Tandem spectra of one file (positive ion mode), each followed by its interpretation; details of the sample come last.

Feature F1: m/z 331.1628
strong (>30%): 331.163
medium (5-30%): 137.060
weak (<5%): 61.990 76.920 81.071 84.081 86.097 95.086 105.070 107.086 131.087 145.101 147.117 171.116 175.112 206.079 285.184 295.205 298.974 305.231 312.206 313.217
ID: Ion formula probably C16H24N2NaO4+. RT 3.1 min.
Peaks:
331.163: precursor
206.079: C9H13NNaO3+ (loss of C7H11NO)
175.112: C12H15O+ (loss of C4H9N2NaO3)
171.116: C13H15+ (loss of C3H9N2NaO4)
147.117: C11H15+ (loss of C5H9N2NaO4)
145.101: C11H13+ (loss of C5H11N2NaO4)
137.060: C8H9O2+ (loss of C8H15N2NaO2)
131.087: C10H11+
107.086: C8H11+
105.070: C8H9+
95.086: C7H11+
86.097: C5H12N+
84.081: C5H10N+
81.071: C6H9+

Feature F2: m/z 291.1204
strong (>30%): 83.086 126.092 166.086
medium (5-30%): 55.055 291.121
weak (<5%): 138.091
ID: Ion formula probably C14H20NaO5+. A better scan would help confirm this. Some main peaks are unassigned, so the spectrum may be mixed. RT 3.2 min.

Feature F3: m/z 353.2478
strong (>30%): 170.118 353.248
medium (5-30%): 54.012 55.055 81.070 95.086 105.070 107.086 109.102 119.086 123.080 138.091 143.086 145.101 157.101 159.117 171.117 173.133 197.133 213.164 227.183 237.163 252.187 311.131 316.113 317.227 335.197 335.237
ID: Ion formula probably C24H33O2+. Likely class: Steroids and steroid derivatives. RT 3.3 min.
Peaks:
353.248: precursor
335.237: C24H31O+ (loss of H2O)
317.227: C24H29+ (loss of 2 H2O)
252.187: C19H24+•
213.164: C16H21+ (loss of C8H12O2)
197.133: C15H17+ (loss of C9H16O2)
173.133: C13H17+ (loss of C11H16O2)
171.117: C13H15+ (loss of C11H18O2)
159.117: C12H15+ (loss of C12H18O2)
157.101: C12H13+ (loss of C12H20O2)
145.101: C11H13+
143.086: C11H11+
123.080: C8H11O+
119.086: C9H11+
109.102: C8H13+
107.086: C8H11+
105.070: C8H9+
95.086: C7H11+
81.070: C6H9+
55.055: C4H7+

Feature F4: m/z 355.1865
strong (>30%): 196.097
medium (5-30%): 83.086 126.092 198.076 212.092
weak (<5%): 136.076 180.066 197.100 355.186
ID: Formula candidates: C17H27N2O6+ (score 0.51, explains 73%). If C17H27N2O6+: main product ions: 212.092 C10H14NO4+, 198.076 C9H12NO4+, 196.097 C10H14NO3+, 180.066 C9H10NO3+, 136.076 C8H10NO+, 126.092 C7H12NO+, 83.086 C6H11+. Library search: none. RT 3.1 min.

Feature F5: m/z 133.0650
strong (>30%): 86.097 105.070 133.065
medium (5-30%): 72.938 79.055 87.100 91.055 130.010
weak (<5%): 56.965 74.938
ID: Losses from the precursor: CO to 105.070, C2H2O to 91.055. Low-mass fragments fit 105.070 C8H9+, 91.055 C7H7+, 86.097 C5H12N+, 79.055 C6H7+. Often a marker: 91.055 (benzyl or tropylium), 86.097 (leucine or isoleucine immonium); isomers are possible. Formula: undetermined. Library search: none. RT 3.1 min.

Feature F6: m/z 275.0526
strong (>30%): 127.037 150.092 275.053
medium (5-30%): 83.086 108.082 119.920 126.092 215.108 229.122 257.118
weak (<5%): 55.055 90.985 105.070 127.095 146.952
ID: Likely formula C12H12O6 ([M+Na]+, ion C12H12NaO6+). Some main peaks are unassigned, so the spectrum may be mixed. RT 3.1 min.

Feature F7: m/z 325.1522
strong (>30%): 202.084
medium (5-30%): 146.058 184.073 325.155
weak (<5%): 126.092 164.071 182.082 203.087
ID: Likely formula C17H22N2O3 ([M+Na]+, ion C17H22N2NaO3+). RT 3.2 min.
Peaks:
325.155: precursor
202.084: C10H13NNaO2+ (loss of C7H9NO)
184.073: C10H11NNaO+ (loss of C7H11NO2)
182.082: C9H12NO3+ (loss of C8H10NNa)
164.071: C9H10NO2+ (loss of C8H12NNaO)
146.058: C7H9NNaO+ (loss of C10H13NO2)
126.092: C7H12NO+ (loss of C10H10NNaO2)

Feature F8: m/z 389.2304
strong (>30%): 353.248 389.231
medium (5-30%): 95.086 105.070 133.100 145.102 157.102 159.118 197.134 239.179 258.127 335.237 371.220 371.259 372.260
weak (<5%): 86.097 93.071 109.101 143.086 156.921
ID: Losses from the precursor: H2O to 371.220. Low-mass fragments fit 159.118 C12H15+, 157.102 C12H13+, 145.102 C11H13+, 143.086 C11H11+, 109.101 C8H13+, 105.070 C8H9+, 95.086 C7H11+, 93.071 C7H9+. Formula: undetermined. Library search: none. RT 3.3 min.

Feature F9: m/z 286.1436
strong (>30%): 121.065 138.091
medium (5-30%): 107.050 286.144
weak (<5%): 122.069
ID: Likely 3-(4-hydroxyphenyl)-N-[2-(4-hydroxyphenyl)ethyl]propanamide, O=C(CCc1ccc(O)cc1)NCCc1ccc(O)cc1 (C17H19NO3, [M+H]+). Likely class: Phenols. RT 3.3 min.
Structure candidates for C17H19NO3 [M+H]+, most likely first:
3-(4-hydroxyphenyl)-N-[2-(4-hydroxyphenyl)ethyl]propanamide, O=C(CCc1ccc(O)cc1)NCCc1ccc(O)cc1 (0.72)
other (0.28)
Peaks:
286.144: precursor
138.091: C8H12NO+ (*NCCc1ccc(O)cc1)
121.065: C8H9O+ (*CCc1ccc(O)cc1)
107.050: C7H7O+ hydroxybenzyl

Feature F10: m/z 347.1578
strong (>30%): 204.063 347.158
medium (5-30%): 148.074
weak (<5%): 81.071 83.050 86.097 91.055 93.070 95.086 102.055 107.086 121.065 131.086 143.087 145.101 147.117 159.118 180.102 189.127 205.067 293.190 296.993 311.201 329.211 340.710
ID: Low-mass fragments fit 145.101 C11H13+, 131.086 C10H11+, 107.086 C8H11+, 102.055 C4H8NO2+, 95.086 C7H11+, 86.097 C5H12N+. Formula: undetermined. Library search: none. RT 3.1 min.

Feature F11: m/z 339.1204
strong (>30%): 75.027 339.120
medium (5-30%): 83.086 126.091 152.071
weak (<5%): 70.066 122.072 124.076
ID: The ion is C18H20NaO5+. This ion alone may not settle the call. RT 3.3 min.

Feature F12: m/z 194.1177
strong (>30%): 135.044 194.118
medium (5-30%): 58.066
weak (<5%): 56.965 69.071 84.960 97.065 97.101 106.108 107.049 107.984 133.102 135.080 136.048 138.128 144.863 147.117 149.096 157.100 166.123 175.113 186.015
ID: [M]+ of C11H16NO2; best candidate, uncertain: (4-carboxyphenyl)methyl-trimethylazanium, C[N+](C)(C)Cc1ccc(C(=O)O)cc1. RT 3.2 min.
Structure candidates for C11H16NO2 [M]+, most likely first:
(4-carboxyphenyl)methyl-trimethylazanium, C[N+](C)(C)Cc1ccc(C(=O)O)cc1 (0.54)
(3-carboxyphenyl)methyl-trimethylazanium, C[N+](C)(C)Cc1cccc(C(=O)O)c1 (0.06)
other (0.40)
Peaks:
194.118: precursor
166.123: C10H16NO+ (loss of CO)
149.096: C10H13O+ (loss of CH3NO)
138.128: C9H16N+ (loss of C2O2)
135.080: C9H11O+ (loss of C2H5NO)
135.044: C8H7O2+ (loss of C3H9N)
133.102: C10H13+ (loss of CH3NO2)
107.049: C7H7O+ (loss of C4H9NO)
97.101: C7H13+ (loss of C4H3NO2)
58.066: C3H8N+ (loss of C8H8O2)

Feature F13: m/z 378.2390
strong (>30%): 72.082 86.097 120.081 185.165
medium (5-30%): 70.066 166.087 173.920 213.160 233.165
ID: Tentatively Val-Ile-Phe, CCC(C)C(NC(=O)C(N)C(C)C)C(=O)NC(Cc1ccccc1)C(=O)O or a related isomer (C20H31N3O4, [M+H]+). Likely class: Polypeptides. RT 3.1 min.
Structure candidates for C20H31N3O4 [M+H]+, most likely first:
Val-Leu-Phe, CC(C)CC(NC(=O)C(N)C(C)C)C(=O)NC(Cc1ccccc1)C(=O)O (0.19)
Val-Ile-Phe, CCC(C)C(NC(=O)C(N)C(C)C)C(=O)NC(Cc1ccccc1)C(=O)O (0.08)
other (0.73)
Peaks:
233.165: C14H21N2O+ (loss of C6H11NO3)
213.160: C11H21N2O2+ (loss of C9H11NO2)
185.165: C10H21N2O+ (loss of C10H11NO3)
166.087: C9H12NO2+
120.081: C8H10N+
86.097: C5H12N+
72.082: C4H10N+
70.066: C4H8N+

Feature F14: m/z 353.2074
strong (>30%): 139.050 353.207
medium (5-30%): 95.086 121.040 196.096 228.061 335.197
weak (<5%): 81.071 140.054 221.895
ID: Ion formula probably C21H30NaO3+. This ion alone may not settle the call. RT 3.3 min.

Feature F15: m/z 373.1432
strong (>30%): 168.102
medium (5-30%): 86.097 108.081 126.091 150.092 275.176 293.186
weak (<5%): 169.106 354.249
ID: Low-mass fragments fit 150.092 C9H12NO+, 126.091 C7H12NO+, 108.081 C7H10N+, 86.097 C5H12N+. Formula candidates: C16H25N2O6S+ (score 0.16, explains 77%). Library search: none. RT 3.1 min.

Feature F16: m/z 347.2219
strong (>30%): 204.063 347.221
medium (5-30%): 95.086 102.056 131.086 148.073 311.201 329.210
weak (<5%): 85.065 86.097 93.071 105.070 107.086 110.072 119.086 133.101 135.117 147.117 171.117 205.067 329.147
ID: The ion is C21H31O4+. RT 3.1 min.

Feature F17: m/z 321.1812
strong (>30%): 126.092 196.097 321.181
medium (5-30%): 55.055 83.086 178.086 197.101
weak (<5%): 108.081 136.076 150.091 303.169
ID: Ion formula probably C17H25N2O4+. RT 3.1 min.
Peaks:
321.181: precursor
196.097: C10H14NO3+ (loss of C7H11NO)
178.086: C10H12NO2+ (loss of C7H13NO2)
150.091: C9H12NO+ (loss of C8H13NO3)
126.092: C7H12NO+ (loss of C10H13NO3)
83.086: C6H11+
55.055: C4H7+

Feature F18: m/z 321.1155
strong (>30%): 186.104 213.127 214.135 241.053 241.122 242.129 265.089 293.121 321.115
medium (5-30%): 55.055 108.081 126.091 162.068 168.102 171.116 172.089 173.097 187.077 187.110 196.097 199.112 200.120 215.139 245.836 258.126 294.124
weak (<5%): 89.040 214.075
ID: Losses from the precursor: CO to 293.121. Formula candidates: C17H21O4S+ (score 0.57, explains 75%). Top candidate: [M+H]+ of C17H20O4S. If C17H21O4S+: fragment formulas: 293.121 C16H21O3S+, 265.089 C14H17O3S+, 241.122 C16H17O2+, 241.053 C11H13O4S+, 213.127 C15H17O+, 199.112 C14H15O+, 187.077 C12H11O2+, 173.097 C12H13O+, 171.116 C13H15+, 55.055 C4H7+. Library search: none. RT 3.2 min.

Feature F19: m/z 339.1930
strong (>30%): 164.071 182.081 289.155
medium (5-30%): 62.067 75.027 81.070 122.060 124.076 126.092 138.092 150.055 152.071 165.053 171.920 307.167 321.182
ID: The ion is C20H28NaO3+. This ion alone may not settle the call. Some main peaks are unassigned, so the spectrum may be mixed. RT 3.3 min.

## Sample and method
Source: Rattus norvegicus
MS platform: Q Exactive
Sample metadata: sleep: sleep deprivation; strain: Sprague Dawley; material: feces; method: C18 reverse phase, positive mode, Q Exactive; time: time point 4; extract: methanol-water methanol-water (1:1); latitude and longitude as deposited: 42.06 N, 87.67 W; treatment: prebiotic diet (GOS and polydextrose)
Dataset: ONR Primary - Stool and Plasma
Tags: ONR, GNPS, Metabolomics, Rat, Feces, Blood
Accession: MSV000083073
